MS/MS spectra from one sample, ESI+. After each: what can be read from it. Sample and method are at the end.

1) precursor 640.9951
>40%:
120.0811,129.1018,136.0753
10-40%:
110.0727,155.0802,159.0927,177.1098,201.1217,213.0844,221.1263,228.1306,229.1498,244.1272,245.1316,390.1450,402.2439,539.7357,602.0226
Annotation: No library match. No formula scored well. Eluted at 5.1 min.

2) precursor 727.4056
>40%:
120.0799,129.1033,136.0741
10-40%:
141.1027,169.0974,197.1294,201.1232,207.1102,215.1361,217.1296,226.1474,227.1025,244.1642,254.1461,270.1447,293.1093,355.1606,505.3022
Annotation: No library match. No formula scored well. Eluted at 4.8 min.

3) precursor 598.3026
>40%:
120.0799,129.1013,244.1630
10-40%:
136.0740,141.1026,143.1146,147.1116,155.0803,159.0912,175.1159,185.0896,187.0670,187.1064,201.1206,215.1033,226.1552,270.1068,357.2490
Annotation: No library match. No formula scored well. Eluted at 4.6 min.

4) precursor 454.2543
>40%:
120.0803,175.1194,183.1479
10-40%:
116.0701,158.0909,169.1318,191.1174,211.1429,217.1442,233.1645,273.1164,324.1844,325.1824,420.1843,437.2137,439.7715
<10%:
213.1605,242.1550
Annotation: Tentative composition C25H37NNaO5+. Another ion of the same compound would help confirm this. Eluted at 4.9 min.
Peak assignments: 325.1824 = C21H25O3+ (C4H12NNaO2 lost) | 242.1550 = C16H20NO+ | 217.1442 = C11H21O4+ | 116.0701 = C5H10NO2+

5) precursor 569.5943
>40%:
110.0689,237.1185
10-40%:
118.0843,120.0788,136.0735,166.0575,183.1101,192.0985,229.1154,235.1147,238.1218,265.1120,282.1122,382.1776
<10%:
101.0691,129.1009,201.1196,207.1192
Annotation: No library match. No formula scored well. By mass alone: 118.0843 C5H12NO2+, 101.0691 C4H9N2O+. Eluted at 4.5 min.

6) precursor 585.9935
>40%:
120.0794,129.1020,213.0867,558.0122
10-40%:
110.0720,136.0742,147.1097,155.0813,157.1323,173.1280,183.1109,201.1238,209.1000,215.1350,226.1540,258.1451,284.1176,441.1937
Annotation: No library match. No formula scored well. Eluted at 4.9 min.

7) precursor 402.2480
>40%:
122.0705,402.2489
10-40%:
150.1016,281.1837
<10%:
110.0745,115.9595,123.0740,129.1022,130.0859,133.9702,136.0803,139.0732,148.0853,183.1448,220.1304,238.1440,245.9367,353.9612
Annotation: Ion C21H32N5O3+, likely [M+H]+ of C21H31N5O3; structure open. Likely class: Diazinanes. Eluted at 4.0 min.
Peak assignments: 402.2489 = precursor | 281.1837 = C15H25N2O3+ (C6H7N3 lost) | 238.1440 = C13H20NO3+ (C8H12N4 lost) | 150.1016 = C8H12N3+ | 148.0853 = C8H10N3+ | 130.0859 = C6H12NO2+ | 122.0705 = C6H8N3+
Possible structures for C21H31N5O3 [M+H]+ (probability): 6-hydroxy buspirone, O=C1CC2(CCCC2)C(O)C(=O)N1CCCCN1CCN(c2ncccn2)CC1: 0.44 | O=C1CC2(CCC(O)C2)CC(=O)N1CCCCN1CCN(c2ncccn2)CC1: 0.03 | none of these: 0.53

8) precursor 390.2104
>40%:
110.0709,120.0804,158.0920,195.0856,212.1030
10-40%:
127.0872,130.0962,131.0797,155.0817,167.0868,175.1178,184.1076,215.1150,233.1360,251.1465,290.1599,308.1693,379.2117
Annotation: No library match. No formula scored well. By mass alone: 131.0797 C5H11N2O2+. Eluted at 4.1 min.

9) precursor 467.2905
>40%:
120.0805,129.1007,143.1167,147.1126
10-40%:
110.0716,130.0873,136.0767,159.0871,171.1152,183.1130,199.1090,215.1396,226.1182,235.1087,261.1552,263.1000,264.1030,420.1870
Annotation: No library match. Tentative formulas, best first: C28H39N2O4+ 0.12. Eluted at 4.4 min.

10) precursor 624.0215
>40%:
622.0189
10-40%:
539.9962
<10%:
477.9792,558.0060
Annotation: Reads as inorganic or metal-containing ion. Eluted at 4.5 min.

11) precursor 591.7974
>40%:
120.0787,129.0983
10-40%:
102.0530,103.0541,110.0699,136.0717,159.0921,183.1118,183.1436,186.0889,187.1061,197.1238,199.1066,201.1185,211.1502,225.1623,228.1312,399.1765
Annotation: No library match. No formula scored well. By mass alone: 102.0530 C4H8NO2+. Eluted at 4.5 min.

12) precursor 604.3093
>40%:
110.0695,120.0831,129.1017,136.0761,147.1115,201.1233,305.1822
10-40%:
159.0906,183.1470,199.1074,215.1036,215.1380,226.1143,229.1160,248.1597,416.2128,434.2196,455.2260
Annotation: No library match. No formula scored well. Eluted at 4.1 min.

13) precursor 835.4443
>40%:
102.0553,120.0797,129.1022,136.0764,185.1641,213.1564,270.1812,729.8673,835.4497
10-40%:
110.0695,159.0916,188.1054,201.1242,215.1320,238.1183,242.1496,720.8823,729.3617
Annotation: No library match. No formula scored well. By mass alone: 102.0553 C4H8NO2+. Eluted at 4.8 min.

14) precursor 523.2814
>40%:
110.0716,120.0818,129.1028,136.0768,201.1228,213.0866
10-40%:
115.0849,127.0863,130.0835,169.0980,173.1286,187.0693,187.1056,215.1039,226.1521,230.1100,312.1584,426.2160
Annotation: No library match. No formula scored well. By mass alone: 115.0849 C5H11N2O+. Eluted at 4.3 min.

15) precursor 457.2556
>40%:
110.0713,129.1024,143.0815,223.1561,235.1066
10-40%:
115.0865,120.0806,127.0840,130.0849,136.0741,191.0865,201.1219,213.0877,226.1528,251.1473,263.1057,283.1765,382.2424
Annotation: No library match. No formula scored well. By mass alone: 115.0865 C5H11N2O+. Eluted at 4.4 min.

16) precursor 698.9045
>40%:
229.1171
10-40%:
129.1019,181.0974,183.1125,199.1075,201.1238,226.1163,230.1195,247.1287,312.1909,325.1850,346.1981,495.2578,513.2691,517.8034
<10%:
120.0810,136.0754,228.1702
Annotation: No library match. No formula scored well. Eluted at 4.4 min.

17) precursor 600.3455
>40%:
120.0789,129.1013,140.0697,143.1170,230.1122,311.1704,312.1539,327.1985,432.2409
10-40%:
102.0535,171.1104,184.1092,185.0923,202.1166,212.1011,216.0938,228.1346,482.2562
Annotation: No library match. No formula scored well. By mass alone: 102.0535 C4H8NO2+. Eluted at 4.0 min.

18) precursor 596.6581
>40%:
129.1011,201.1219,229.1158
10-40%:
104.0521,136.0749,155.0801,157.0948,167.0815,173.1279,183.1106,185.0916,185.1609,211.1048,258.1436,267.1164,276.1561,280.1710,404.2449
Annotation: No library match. No formula scored well. Eluted at 5.0 min.

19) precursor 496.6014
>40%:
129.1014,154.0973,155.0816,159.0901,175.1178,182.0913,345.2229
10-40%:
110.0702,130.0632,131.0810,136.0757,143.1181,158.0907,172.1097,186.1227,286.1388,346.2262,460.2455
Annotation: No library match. No formula scored well. Eluted at 4.0 min.

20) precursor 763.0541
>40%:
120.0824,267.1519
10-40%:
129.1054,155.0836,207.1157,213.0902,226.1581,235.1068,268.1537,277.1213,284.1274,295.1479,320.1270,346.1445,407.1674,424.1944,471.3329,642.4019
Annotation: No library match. No formula scored well. Eluted at 4.8 min.

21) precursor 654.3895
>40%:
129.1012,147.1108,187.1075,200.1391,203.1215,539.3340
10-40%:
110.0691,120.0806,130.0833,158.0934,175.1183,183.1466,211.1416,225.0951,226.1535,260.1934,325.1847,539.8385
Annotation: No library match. No formula scored well. By mass alone: 147.1108 C6H15N2O2+. Eluted at 4.6 min.

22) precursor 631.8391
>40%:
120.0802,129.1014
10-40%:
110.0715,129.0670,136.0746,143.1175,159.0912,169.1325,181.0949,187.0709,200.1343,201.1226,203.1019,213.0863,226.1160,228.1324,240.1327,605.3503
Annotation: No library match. No formula scored well. Eluted at 4.8 min.

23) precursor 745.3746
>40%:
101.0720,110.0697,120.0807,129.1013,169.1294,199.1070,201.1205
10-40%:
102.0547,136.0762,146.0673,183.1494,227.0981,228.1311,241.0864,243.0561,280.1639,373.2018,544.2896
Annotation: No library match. No formula scored well. By mass alone: 102.0547 C4H8NO2+, 101.0720 C4H9N2O+. Eluted at 4.6 min.

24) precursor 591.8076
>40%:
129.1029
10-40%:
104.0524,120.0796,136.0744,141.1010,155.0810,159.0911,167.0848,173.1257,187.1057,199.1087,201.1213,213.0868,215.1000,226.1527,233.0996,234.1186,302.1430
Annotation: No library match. No formula scored well. Eluted at 4.6 min.

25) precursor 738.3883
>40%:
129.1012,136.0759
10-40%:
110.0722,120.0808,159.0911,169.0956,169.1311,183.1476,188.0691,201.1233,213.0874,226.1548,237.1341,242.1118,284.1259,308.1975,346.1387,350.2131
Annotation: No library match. No formula scored well. Eluted at 5.1 min.

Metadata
Organism: Homo sapiens
Instrument: maXis
Study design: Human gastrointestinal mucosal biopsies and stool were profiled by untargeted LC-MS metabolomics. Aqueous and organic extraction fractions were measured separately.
Method: aqueous extract, maXis
Material: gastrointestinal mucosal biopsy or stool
Dataset: Human dataset
Accession: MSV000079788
